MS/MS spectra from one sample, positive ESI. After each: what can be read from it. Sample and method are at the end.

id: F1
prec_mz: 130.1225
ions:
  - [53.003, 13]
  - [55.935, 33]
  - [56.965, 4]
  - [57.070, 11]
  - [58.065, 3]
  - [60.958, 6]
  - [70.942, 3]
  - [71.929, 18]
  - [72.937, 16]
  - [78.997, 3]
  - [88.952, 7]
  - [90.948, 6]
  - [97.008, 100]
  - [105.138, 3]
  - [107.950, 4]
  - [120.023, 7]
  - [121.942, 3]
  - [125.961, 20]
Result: Tentative composition C7H16NO+. The call may need more than this one scan. RT = 22 s

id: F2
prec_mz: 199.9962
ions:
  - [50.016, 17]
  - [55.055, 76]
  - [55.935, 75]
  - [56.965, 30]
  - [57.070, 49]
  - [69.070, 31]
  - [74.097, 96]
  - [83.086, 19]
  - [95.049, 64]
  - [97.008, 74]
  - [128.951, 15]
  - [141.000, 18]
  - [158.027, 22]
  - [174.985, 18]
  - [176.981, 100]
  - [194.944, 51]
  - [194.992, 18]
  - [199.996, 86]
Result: No formula scored well. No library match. RT = 35 s

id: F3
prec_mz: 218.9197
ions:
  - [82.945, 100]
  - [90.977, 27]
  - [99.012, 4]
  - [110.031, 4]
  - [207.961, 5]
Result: Reads as inorganic or metal-containing ion. Estimated probability 0.65. RT = 72 s

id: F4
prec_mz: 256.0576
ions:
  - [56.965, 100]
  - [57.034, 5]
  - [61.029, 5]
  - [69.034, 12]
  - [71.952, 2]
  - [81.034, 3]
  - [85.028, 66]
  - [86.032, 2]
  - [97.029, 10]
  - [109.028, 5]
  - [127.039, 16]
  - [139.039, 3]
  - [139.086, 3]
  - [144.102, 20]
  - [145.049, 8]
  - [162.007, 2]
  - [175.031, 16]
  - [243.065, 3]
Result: Low-mass fragments fit 144.102 C7H14NO2+, 127.039 C6H7O3+, 97.029 C5H5O2+, 85.028 C4H5O2+, 69.034 C4H5O+, 61.029 C2H5O2+, 57.034 C3H5O+. No formula scored well. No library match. RT = 77 s

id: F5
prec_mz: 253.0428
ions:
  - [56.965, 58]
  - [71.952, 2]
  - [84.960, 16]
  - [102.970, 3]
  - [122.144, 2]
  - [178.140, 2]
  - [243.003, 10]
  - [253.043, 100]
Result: The ion is C8H10N2NaO6+. This ion alone may not settle the call. RT = 82 s

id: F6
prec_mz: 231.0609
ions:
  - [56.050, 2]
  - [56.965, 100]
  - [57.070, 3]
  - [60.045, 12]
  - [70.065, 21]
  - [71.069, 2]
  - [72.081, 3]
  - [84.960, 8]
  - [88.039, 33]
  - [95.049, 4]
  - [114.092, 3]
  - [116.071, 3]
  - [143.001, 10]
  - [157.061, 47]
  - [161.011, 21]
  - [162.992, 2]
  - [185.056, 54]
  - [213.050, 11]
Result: Mass differences fit H2O to 213.050, CH2O2 to 185.056, C2H2O3 to 157.061. The ion is C8H11N2O6+. Class: Carboxylic acids and derivatives. Estimated probability 0.97. RT = 82 s

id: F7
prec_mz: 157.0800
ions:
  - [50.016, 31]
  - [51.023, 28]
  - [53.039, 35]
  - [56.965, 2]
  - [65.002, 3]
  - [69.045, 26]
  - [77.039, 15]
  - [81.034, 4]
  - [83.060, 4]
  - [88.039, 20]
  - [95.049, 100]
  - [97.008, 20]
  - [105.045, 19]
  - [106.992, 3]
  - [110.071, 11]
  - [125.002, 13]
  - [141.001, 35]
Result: Tentative composition C6H10N3O2+. What was isolated is the M+1 isotope of that ion. RT = 93 s

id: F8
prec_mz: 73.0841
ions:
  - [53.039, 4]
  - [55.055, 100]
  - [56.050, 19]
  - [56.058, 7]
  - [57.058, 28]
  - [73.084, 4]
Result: Likely formula C4H9N ([M+H]+, ion C4H10N+). What was isolated is the M+1 isotope of that ion. Estimated probability 0.92. RT = 93 s

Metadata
Organism: Homo sapiens
Acquired on: Q Exactive
Study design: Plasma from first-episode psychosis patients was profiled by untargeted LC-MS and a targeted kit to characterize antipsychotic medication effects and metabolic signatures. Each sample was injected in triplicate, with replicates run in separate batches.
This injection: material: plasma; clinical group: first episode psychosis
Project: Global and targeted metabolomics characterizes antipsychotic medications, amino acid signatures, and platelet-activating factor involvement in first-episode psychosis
